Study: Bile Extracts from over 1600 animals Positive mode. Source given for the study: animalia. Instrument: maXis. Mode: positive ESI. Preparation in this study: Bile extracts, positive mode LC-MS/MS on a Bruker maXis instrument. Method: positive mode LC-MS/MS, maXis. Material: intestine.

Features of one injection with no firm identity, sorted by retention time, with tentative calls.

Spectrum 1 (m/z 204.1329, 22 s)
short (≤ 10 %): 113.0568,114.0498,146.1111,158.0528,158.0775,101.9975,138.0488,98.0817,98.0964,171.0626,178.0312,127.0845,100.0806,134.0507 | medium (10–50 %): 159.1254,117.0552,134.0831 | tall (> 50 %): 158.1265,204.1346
Ion formula C8H18N3O3+; adduct and structure open. A better scan would help confirm this.

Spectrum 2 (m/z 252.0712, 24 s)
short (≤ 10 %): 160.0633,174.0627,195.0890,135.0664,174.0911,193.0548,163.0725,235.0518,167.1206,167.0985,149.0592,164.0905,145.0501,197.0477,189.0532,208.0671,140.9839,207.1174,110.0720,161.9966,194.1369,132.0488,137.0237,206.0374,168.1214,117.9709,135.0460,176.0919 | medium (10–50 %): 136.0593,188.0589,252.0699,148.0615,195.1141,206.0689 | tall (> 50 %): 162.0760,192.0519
Tentatively 2-(9H-purin-6-ylamino)butanedioic acid, O=C(O)CC(Nc1ncnc2[nH]cnc12)C(=O)O (C9H9N5O4, [M+H]+). Class: Carboxylic acids and derivatives.
Annotated peaks: m/z 252.0699 C9H10N5O4+ precursor; m/z 192.0519 C7H6N5O2+ (C2H4O2 lost); m/z 162.0760 C7H8N5+ (C2H2O4 lost); m/z 148.0615 C6H6N5+; m/z 135.0664 C6H7N4+; m/z 110.0720 C5H8N3+
Structure candidates for C9H9N5O4 [M+H]+, most likely first: 2-(9H-purin-6-ylamino)butanedioic acid, O=C(O)CC(Nc1ncnc2[nH]cnc12)C(=O)O (0.66); something else (0.34)

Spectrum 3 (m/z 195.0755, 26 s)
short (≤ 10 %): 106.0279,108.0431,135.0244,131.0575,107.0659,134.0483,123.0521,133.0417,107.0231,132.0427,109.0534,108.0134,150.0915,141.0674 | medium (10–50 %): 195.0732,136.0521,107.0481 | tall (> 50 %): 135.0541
Ion C9H11N2O3+, likely [M+H]+ of C9H10N2O3; structure open.
Annotated peaks: m/z 136.0521 C8H8O2+•; m/z 135.0541 C7H7N2O+ (C2H4O2 lost); m/z 108.0431 C6H6NO+ (C3H5NO2 lost); m/z 107.0481 C7H7O+ (C2H4N2O2 lost); m/z 107.0231 C5H3N2O+ (C4H8O2 lost); m/z 106.0279 C6H4NO+ (C3H7NO2 lost)

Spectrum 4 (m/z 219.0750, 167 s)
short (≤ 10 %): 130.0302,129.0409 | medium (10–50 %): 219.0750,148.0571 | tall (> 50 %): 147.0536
Ion formula probably C11H11N2O3+. A better scan would help confirm this. Much of the strong signal is not assigned to this ion.

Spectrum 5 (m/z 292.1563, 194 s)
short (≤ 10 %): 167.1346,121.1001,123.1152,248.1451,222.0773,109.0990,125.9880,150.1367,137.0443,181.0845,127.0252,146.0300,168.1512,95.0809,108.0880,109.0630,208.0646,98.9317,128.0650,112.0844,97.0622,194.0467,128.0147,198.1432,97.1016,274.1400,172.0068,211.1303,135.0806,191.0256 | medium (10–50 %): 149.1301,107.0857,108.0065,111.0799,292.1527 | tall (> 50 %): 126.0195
Likely the lipid FA 11:1 amide of taurine (C13H25NO4S, [M+H]+).
Annotated peaks: m/z 222.0773 C8H16NO4S+ (C5H10 lost); m/z 126.0195 C5H4NO3+; m/z 121.1001 C9H13+; m/z 111.0799 C7H11O+; m/z 107.0857 C8H11+

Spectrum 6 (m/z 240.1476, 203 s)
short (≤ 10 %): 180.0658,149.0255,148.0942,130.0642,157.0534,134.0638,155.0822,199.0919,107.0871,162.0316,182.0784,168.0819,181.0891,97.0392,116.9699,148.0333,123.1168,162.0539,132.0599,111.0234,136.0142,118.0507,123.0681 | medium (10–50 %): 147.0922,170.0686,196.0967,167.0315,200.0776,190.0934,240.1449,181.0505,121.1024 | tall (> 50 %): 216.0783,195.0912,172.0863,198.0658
Losses from the precursor: C2H7N to 195.0912, C5H8 to 172.0863. Small ions: 123.1168 C9H15+. No confident formula. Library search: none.

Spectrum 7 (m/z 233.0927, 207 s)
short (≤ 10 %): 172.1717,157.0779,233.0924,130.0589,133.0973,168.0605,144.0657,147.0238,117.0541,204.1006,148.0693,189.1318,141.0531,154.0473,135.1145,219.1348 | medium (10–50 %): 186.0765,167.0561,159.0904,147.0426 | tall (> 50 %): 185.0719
Small ions: 117.0541 C5H9O3+. Tentative formulas, best first: C12H13N2O3+ 0.13; C10H18O4P+ 0.08. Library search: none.

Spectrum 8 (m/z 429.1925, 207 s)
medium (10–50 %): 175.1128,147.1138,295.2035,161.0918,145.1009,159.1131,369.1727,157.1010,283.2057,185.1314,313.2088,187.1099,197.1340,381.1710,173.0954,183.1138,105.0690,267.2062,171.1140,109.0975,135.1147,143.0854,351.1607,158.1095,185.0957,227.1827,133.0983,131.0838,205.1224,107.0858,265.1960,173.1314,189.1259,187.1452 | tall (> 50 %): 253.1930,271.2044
Ion formula probably C21H33O7S+.
Annotated peaks: m/z 381.1710 C20H29O5S+ (CH4O2 lost); m/z 369.1727 C19H29O5S+ (C2H4O2 lost); m/z 351.1607 C19H27O4S+ (C2H6O3 lost); m/z 283.2057 C20H27O+; m/z 271.2044 C19H27O+; m/z 253.1930 C19H25+; m/z 227.1827 C14H27S+; m/z 205.1224 C13H17O2+; m/z 197.1340 C12H21S+; m/z 189.1259 C13H17O+; m/z 185.1314 C14H17+; m/z 185.0957 C13H13O+; m/z 175.1128 C12H15O+; m/z 173.1314 C13H17+; m/z 173.0954 C12H13O+; m/z 158.1095 C12H14+•; m/z 157.1010 C12H13+; m/z 145.1009 C11H13+; m/z 143.0854 C11H11+; m/z 107.0858 C8H11+; m/z 105.0690 C8H9+

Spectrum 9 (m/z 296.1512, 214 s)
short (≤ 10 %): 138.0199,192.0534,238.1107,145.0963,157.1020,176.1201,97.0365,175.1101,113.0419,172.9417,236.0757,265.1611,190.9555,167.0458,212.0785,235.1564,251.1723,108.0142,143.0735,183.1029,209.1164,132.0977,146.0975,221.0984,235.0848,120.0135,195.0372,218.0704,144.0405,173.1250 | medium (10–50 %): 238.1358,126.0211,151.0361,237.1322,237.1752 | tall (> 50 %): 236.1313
Losses from the precursor: C2H4O2 to 236.1313. Small ions: 157.1020 C12H13+. No confident formula. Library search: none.

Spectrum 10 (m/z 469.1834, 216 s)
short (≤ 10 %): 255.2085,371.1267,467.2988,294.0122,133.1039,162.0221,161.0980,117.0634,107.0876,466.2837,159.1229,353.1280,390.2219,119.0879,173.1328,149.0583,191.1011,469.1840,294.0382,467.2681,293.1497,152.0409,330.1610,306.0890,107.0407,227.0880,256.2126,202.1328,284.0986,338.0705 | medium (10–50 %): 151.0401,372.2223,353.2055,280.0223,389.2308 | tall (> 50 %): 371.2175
Ion formula probably C21H34NaO8S+.
Annotated peaks: m/z 469.1840 C21H34NaO8S+ precursor; m/z 389.2308 C21H34NaO5+ (SO3 lost); m/z 371.2175 C21H32NaO4+ (H2O4S lost); m/z 353.1280 C14H25O8S+; m/z 173.1328 C13H17+; m/z 161.0980 C8H17OS+; m/z 133.1039 C7H17S+; m/z 119.0879 C6H15S+

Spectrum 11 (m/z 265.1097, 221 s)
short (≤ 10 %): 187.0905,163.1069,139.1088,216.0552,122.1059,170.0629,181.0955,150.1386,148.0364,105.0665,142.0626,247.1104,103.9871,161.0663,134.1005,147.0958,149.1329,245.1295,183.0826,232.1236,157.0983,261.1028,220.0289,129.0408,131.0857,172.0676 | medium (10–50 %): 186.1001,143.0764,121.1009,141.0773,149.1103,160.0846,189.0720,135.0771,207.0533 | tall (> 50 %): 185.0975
Small ions: 149.1329 C11H17+, 131.0857 C10H11+, 121.1009 C9H13+. No confident formula. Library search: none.

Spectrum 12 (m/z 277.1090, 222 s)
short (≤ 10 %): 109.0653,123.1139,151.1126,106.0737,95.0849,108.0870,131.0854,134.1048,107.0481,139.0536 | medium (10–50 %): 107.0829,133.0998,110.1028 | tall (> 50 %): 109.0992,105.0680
Small ions: 151.1126 C10H15O+, 109.0653 C7H9O+. No confident formula. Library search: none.

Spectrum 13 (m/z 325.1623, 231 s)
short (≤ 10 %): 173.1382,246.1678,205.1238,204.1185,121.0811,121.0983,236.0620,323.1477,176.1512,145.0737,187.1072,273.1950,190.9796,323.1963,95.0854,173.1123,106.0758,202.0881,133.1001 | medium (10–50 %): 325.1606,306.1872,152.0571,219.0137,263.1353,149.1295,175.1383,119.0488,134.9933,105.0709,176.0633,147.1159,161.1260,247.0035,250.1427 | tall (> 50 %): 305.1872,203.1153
Losses from the precursor: C6H8O6 to 149.1295. Small ions: 173.1382 C7H17N4O+, 105.0709 C8H9+, 95.0854 C7H11+. No confident formula. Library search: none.

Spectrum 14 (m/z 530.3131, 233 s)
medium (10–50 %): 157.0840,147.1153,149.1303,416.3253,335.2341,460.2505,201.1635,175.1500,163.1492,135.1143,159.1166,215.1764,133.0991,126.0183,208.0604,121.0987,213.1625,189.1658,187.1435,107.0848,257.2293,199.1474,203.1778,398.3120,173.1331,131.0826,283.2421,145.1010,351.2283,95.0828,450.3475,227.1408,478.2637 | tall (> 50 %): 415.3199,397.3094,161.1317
Losses from the precursor: HPO3 to 450.3475. Small ions: 173.1331 C13H17+, 163.1492 C12H19+, 159.1166 C12H15+, 145.1010 C11H13+, 126.0183 C5H4NO3+. No confident formula. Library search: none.

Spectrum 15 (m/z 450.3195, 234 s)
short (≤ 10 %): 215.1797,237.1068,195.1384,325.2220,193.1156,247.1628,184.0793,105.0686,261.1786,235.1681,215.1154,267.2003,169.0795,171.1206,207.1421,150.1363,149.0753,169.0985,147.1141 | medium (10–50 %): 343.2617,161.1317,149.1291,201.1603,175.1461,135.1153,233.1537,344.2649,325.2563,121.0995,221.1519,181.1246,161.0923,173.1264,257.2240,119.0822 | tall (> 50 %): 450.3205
Ion formula C26H44NO5+; adduct and structure open.

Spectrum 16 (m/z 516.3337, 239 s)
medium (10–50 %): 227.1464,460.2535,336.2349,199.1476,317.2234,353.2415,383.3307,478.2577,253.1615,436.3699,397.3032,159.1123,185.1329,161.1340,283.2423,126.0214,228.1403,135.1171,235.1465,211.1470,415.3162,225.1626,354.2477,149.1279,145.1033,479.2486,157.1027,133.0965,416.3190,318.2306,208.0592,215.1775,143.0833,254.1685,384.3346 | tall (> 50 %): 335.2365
Losses from the precursor: HPO3 to 436.3699. Small ions: 149.1279 C6H17N2O2+, 135.1171 C10H15+, 133.0965 C5H13N2O2+. No confident formula. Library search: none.
